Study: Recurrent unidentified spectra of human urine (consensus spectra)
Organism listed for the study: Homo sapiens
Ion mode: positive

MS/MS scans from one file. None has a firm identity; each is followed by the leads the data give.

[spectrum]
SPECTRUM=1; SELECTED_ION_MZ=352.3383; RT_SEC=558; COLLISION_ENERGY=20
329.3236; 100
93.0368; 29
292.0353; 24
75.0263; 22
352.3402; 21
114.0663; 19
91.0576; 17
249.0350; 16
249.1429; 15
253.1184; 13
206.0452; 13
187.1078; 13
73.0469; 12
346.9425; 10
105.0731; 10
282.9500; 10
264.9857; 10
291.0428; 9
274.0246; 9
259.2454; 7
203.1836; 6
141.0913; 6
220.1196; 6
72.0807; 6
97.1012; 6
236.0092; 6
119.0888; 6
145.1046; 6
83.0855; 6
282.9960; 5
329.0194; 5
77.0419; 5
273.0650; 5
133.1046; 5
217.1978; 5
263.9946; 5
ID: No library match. No formula scored well. By mass alone: 141.0913 C8H13O2+, 114.0663 C4H8N3O+, 97.1012 C7H13+, 83.0855 C6H11+, 72.0807 C4H10N+.

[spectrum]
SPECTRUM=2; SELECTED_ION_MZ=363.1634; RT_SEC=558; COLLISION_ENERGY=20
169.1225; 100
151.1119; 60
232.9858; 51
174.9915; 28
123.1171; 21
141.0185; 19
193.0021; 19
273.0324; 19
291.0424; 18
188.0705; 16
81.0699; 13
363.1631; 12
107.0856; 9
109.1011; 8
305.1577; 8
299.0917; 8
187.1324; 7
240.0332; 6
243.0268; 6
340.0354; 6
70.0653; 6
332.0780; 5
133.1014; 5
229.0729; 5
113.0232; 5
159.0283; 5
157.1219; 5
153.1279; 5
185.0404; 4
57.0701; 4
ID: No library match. No formula scored well. By mass alone: 169.1225 C10H17O2+, 151.1119 C10H15O+, 141.0185 C6H5O4+, 133.1014 C10H13+, 123.1171 C9H15+, 113.0232 C5H5O3+, 109.1011 C8H13+, 107.0856 C8H11+, 81.0699 C6H9+, 70.0653 C4H8N+.

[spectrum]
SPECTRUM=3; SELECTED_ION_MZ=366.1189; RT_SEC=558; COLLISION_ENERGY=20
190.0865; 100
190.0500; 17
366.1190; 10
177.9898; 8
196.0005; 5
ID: Tentative composition C17H20NO8+.
Annotated peaks: 190.0500 C10H8NO3+ | 190.0865 C11H12NO2+ | 366.1190 C17H20NO8+ (precursor)

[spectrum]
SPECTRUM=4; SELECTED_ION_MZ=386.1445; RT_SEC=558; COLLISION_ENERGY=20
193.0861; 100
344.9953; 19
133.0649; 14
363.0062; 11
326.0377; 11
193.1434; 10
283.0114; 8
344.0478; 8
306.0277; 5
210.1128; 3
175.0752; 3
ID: Ion C17H24NO9+, likely [M+NH4]+ of C17H20O9; structure open.
Annotated peaks: 133.0649 C9H9O+ | 193.0861 C11H13O3+

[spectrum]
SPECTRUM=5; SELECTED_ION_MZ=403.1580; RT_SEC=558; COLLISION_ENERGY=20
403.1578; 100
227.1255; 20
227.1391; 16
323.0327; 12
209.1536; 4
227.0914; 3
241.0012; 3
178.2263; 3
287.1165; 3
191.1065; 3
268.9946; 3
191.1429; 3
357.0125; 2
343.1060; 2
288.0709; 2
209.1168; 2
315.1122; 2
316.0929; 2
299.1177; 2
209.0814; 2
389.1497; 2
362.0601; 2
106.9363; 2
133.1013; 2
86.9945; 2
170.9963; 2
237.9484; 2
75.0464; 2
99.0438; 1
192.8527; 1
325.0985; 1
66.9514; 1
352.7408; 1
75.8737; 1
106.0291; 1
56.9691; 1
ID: Ion C16H28NaO10+, likely [M+Na]+ of C16H28O10; structure open.

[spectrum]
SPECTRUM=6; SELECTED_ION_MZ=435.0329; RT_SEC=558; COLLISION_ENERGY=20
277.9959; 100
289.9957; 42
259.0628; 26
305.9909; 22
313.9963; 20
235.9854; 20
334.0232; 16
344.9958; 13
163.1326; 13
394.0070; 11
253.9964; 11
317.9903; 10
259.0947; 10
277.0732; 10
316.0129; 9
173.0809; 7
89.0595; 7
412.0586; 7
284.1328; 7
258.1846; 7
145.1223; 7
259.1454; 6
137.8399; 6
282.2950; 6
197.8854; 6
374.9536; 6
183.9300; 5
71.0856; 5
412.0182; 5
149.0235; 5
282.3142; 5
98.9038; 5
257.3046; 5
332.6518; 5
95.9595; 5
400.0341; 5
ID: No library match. No formula scored well. Mass differences fit C5H7NO3 to 305.9909. By mass alone: 173.0809 C8H13O4+, 145.1223 C8H17O2+, 89.0595 C4H9O2+, 71.0856 C5H11+.

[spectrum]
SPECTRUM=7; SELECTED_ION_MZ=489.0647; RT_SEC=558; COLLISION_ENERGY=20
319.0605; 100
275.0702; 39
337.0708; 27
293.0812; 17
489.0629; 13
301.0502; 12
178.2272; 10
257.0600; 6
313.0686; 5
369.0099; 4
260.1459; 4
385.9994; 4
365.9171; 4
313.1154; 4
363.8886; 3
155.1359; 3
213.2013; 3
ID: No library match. Ranked ion formulas (unconfirmed): C18H21N2O10S2+ (score 0.15, explains 75%).

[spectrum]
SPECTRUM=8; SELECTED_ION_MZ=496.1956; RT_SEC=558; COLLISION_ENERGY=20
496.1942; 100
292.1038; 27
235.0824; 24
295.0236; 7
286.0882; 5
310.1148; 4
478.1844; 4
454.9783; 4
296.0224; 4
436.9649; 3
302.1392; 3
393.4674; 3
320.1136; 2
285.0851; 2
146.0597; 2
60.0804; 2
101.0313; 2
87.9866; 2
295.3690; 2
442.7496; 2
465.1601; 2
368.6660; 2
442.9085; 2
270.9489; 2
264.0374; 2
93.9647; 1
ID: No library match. No formula scored well. Mass differences fit H2O to 478.1844. By mass alone: 60.0804 C3H10N+.
